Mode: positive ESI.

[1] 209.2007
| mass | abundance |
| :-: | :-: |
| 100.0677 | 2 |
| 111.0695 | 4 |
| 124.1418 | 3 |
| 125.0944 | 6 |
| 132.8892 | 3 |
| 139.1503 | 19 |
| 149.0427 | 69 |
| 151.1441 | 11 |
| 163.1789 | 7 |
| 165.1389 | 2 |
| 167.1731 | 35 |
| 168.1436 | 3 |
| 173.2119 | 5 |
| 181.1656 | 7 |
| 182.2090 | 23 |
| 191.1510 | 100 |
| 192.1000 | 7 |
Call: Ion formula C13H25N2+; adduct and structure open. A better scan would help confirm this. Much of the strong signal is not assigned to this ion. Retention 4730 s.

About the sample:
Organism or sample type: Homo sapiens
Instrument: LTQ Orbitrap Velos
Sample metadata: treatment: icMERS-CoV infection; material: primary lung fibroblasts; method: lipidomics LC-MS/MS, HSST3 column, positive mode; time: 48 h
Title: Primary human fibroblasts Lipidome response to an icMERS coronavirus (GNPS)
Tags: omics, lipidomics, MERS-CoV, CoronaMassKB
